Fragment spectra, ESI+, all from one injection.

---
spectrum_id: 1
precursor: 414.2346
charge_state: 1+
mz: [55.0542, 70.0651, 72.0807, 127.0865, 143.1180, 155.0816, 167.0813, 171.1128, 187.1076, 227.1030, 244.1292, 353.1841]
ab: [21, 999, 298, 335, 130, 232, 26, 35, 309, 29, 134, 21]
ion: [null, "C4H8N+", "C4H10N+", "C6H11N2O+", "C7H15N2O+", "C7H11N2O2+", null, null, "C8H15N2O3+", null, "C10H18N3O4+ (C8H14N2O2 lost)", null]
[M+H]+ of C18H31N5O6; a weak lead is CC(N)C(=O)NC(C(=O)NCC(=O)N1CCCC1C(=O)NC(C)C(=O)O)C(C)C or something close to it. Likely class: Polypeptides. (p = 0.51). Elutes at 7.4 min. CE 50.
Possible structures for C18H31N5O6 [M+H]+ (probability): 0.39 CC(N)C(=O)NC(C(=O)NCC(=O)N1CCCC1C(=O)NC(C)C(=O)O)C(C)C | 0.03 CC(NC(=O)C1CCCN1C(=O)CNC(=O)C(C)NC(=O)C(N)C(C)C)C(=O)O (in silico) | 0.58 none of these

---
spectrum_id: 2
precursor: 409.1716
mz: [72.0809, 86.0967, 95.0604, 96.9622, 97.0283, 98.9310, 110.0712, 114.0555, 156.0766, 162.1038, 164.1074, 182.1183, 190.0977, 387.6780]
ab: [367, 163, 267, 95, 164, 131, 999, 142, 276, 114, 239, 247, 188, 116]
Candidate ion formulas, none certain: C18H25N4O7+ 0.70. If right, neutral C18H24N4O7, [M+H]+. Assuming C18H25N4O7+: peaks explained: 190.0977 C10H12N3O+, 182.1183 C10H16NO2+, 164.1074 C10H14NO+, 156.0766 C6H10N3O2+, 114.0555 C5H8NO2+, 110.0712 C5H8N3+, 97.0283 C5H5O2+, 95.0604 C5H7N2+, 86.0967 C5H12N+, 72.0809 C4H10N+. Elutes at 7.4 min. CE 50.

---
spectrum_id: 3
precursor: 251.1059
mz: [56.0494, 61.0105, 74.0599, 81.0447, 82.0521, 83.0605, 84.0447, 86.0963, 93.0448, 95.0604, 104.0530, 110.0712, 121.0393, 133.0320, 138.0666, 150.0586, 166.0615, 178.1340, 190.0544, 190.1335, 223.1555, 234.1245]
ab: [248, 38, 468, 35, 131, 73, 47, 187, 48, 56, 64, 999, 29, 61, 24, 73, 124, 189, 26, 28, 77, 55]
Ion formula probably C9H19N2O4S+. The spectrum may be mixed. Elutes at 7.4 min. CE 50.

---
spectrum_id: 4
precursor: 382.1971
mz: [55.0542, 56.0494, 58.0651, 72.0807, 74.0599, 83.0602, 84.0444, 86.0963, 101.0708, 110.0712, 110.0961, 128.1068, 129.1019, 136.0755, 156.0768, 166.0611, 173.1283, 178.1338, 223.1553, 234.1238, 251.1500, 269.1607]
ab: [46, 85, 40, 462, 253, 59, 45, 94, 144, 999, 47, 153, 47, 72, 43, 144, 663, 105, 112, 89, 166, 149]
ion: ["C4H7+", "C3H6N+", null, "C4H10N+", "C3H8NO+", "C4H7N2+", "C4H6NO+", "C5H12N+", "C4H9N2O+", "C5H8N3+", "C7H12N+", "C7H14NO+", "C6H13N2O+", "C8H10NO+", "C6H10N3O2+", "C7H8N3O2+", "C8H17N2O2+", "C10H16N3+", null, "C12H16N3O2+ (C6H12O4 lost)", null, null]
[M+H]+ of C18H27N3O6; a weak lead is Thr-Val-Tyr, CC(C)C(NC(=O)C(N)C(C)O)C(=O)NC(Cc1ccc(O)cc1)C(=O)O or something close to it. (p = 0.52). Elutes at 7.4 min. CE 50.
Possible structures for C18H27N3O6 [M+H]+ (probability): 0.36 Thr-Val-Tyr, CC(C)C(NC(=O)C(N)C(C)O)C(=O)NC(Cc1ccc(O)cc1)C(=O)O | 0.64 none of these

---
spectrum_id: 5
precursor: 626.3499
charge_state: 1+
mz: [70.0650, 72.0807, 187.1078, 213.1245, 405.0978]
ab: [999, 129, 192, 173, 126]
Fragments with one fitting formula: 72.0807 C4H10N+, 70.0650 C4H8N+. Commonly read as 70.0650 (proline immonium), though other structures fit. Elutes at 7.4 min. CE 50.

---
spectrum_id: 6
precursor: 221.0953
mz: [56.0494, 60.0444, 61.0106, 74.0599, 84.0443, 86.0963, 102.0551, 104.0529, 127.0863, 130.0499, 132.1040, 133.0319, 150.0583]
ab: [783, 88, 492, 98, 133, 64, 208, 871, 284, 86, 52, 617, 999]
ion: ["C3H6N+ (C5H11NO3S lost)", "C2H6NO+ (C6H11NO2S lost)", "C2H5S+ (C6H12N2O3 lost)", "C3H8NO+ (C5H9NO2S lost)", "C4H6NO+ (C4H11NO2S lost)", "C5H12N+ (C3H5NO3S lost)", "C4H8NO2+ (C4H9NOS lost)", "C4H10NS+ (C4H7NO3 lost)", "C6H11N2O+ (C2H6O2S lost)", "C5H8NO3+ (C3H9NS lost)", null, "C5H9O2S+ (C3H8N2O lost)", "C5H12NO2S+ (C3H5NO lost)"]
Likely Alanyl-methionine, CSCCC(NC(=O)C(C)N)C(=O)O or a close isomer (C8H16N2O3S, [M+H]+). (p = 0.75). Elutes at 7.4 min. CE 50.
Possible structures for C8H16N2O3S [M+H]+ (probability): 0.75 Alanyl-methionine, CSCCC(NC(=O)C(C)N)C(=O)O | 0.25 none of these

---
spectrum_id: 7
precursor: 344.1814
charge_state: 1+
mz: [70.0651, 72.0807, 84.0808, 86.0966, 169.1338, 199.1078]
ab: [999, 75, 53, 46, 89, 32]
ion: ["C4H8N+", "C4H10N+", "C5H10N+", "C5H12N+", "C9H17N2O+ (C6H9NO5 lost)", null]
Likely Pro-Val-Glu, CC(C)C(NC(=O)C1CCCN1)C(=O)NC(CCC(=O)O)C(=O)O or a close isomer (C15H25N3O6, [M+H]+). (p = 0.72). Elutes at 7.4 min. CE 50.
Possible structures for C15H25N3O6 [M+H]+ (probability): 0.72 Pro-Val-Glu, CC(C)C(NC(=O)C1CCCN1)C(=O)NC(CCC(=O)O)C(=O)O | 0.28 none of these

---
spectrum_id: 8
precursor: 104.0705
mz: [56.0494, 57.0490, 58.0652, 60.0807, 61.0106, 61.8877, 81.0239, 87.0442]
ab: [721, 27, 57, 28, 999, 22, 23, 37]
The ion is C4H10NO2+. This scan alone may not settle the call. Some main peaks are unassigned, so the spectrum may be mixed. The spectrum may be mixed. Elutes at 7.4 min. CE 50.

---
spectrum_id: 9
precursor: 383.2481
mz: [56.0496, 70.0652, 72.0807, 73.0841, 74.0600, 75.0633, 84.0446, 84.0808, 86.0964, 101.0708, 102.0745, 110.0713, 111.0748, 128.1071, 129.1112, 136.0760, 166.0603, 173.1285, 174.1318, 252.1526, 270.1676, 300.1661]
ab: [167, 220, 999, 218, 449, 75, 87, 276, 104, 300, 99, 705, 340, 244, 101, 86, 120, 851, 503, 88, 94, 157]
[M+H]+ of C18H31N5O4; a weak lead is CCC(C)C(N)C(=O)NC(Cc1cnc[nH]1)C(=O)NC(CC(C)C)C(=O)O or something close to it. Likely class: Polypeptides. What was isolated is the M+1 isotope of that ion. (p = 0.50) The spectrum may be mixed. Elutes at 7.4 min. CE 50.

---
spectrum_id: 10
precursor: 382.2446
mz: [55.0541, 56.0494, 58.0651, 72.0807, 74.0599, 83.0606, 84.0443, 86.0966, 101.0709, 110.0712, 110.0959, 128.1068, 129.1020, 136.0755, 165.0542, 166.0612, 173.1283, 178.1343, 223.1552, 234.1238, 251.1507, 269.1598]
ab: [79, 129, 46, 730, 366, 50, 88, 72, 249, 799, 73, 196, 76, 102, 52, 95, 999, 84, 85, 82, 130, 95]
ion: ["C4H7+", "C3H6N+", "C3H8N+", "C4H10N+", "C3H8NO+", "C4H7N2+", "C4H6NO+", "C5H12N+", "C4H9N2O+", "C5H8N3+", "C7H12N+", "C7H14NO+", "C6H13N2O+", "C8H10NO+", "C9H9O3+", "C7H8N3O2+", "C8H17N2O2+", "C10H16N3+", "C11H19N4O+ (C7H13NO3 lost)", "C12H16N3O2+ (C6H16N2O2 lost)", "C12H19N4O2+ (C6H13NO2 lost)", "C12H21N4O3+ (C6H11NO lost)"]
[M+H]+ of C18H31N5O4; a weak lead is CCC(C)C(N)C(=O)NC(Cc1cnc[nH]1)C(=O)NC(CC(C)C)C(=O)O or something close to it. Likely class: Polypeptides. (p = 0.51) The spectrum may be mixed. Elutes at 7.4 min. CE 50.

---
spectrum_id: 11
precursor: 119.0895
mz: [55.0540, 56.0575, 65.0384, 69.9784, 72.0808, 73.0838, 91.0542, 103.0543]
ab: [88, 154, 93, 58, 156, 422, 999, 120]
Precursor loses CH2O2 to 73.0838. Elutes at 7.4 min. CE 50.

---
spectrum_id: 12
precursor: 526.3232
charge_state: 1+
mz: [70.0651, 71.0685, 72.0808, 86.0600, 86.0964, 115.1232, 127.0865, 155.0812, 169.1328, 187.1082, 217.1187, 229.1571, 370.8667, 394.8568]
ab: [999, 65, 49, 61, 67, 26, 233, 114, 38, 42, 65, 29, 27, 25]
ion: ["C4H8N+", null, "C4H10N+", "C4H8NO+", "C5H12N+", null, "C6H11N2O+", "C7H11N2O2+", null, "C8H15N2O3+", "C9H17N2O4+", null, null, null]
Ion formula probably C25H44N5O7+. (p = 0.75). Elutes at 7.3 min. CE 50.

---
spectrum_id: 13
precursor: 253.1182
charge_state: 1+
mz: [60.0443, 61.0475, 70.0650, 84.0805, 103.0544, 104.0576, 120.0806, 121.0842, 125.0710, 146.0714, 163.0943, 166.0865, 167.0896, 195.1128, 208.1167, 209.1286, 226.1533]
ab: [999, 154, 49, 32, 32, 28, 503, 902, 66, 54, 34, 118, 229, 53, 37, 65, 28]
ion: ["C2H6NO+ (C10H11NO3 lost)", null, "C4H8N+ (C8H9NO4 lost)", null, null, null, "C8H10N+ (C4H7NO4 lost)", null, "C6H9N2O+ (C6H8O3 lost)", null, null, "C9H12NO2+ (C3H5NO2 lost)", null, "C10H15N2O2+ (C2H2O2 lost)", null, "C11H17N2O2+ (CO2 lost)", null]
Likely Ser-phe, NC(CO)C(=O)NC(Cc1ccccc1)C(=O)O or a close isomer (C12H16N2O4, [M+H]+). Likely class: Carboxylic acids and derivatives. (p = 0.75). Elutes at 7.4 min. CE 50.
Possible structures for C12H16N2O4 [M+H]+ (probability): 0.75 Ser-phe, NC(CO)C(=O)NC(Cc1ccccc1)C(=O)O | 0.25 none of these

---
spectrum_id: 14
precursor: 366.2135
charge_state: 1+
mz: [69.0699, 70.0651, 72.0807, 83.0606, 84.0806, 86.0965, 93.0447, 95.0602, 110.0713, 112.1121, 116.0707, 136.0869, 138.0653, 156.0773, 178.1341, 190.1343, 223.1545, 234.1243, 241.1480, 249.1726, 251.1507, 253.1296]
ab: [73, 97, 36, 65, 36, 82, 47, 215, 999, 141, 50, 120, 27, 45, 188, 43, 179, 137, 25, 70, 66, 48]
ion: ["C5H9+", "C4H8N+", null, "C4H7N2+", null, "C5H12N+", "C5H5N2+", "C5H7N2+", "C5H8N3+", "C7H14N+", "C5H10NO2+", "C7H10N3+", null, "C6H10N3O2+", "C10H16N3+ (C7H12N2O4 lost)", "C11H16N3+ (C6H12N2O4 lost)", "C11H19N4O+ (C6H9NO3 lost)", "C12H16N3O2+ (C5H12N2O2 lost)", null, null, "C12H19N4O2+ (C5H9NO2 lost)", "C11H17N4O3+ (C6H11NO lost)"]
[M+H]+ of C17H27N5O4; a weak lead is CCC(C)C(N)C(=O)NC(Cc1cnc[nH]1)C(=O)N1CCCC1C(=O)O or something close to it. (p = 0.52). Elutes at 7.4 min. CE 50.
Possible structures for C17H27N5O4 [M+H]+ (probability): 0.10 CCC(C)C(N)C(=O)NC(Cc1cnc[nH]1)C(=O)N1CCCC1C(=O)O | 0.07 CCC(C)C(NC(=O)C(N)Cc1cnc[nH]1)C(=O)N1CCCC1C(=O)O | 0.83 none of these

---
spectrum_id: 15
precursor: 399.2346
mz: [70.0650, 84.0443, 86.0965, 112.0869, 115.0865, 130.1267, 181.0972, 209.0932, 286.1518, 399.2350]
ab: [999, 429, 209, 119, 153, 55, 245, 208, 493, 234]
ion: ["C4H8N+", "C4H6NO+", "C5H12N+", "C5H10N3+", "C5H11N2O+", null, "C9H13N2O2+", null, null, "precursor"]
[M+H]+ of C17H30N6O5; a weak lead is Pyroglutamylisoleucylarginine, CCC(C)C(NC(=O)C1CCC(=O)N1)C(=O)NC(CCCN=C(N)N)C(=O)O or something close to it. (p = 0.62). Elutes at 7.4 min. CE 50.

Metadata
MS platform: Thermo Orbitrap Exploris 240
Run type: pooled QC
Sample metadata: material: Bacterial cells
Study: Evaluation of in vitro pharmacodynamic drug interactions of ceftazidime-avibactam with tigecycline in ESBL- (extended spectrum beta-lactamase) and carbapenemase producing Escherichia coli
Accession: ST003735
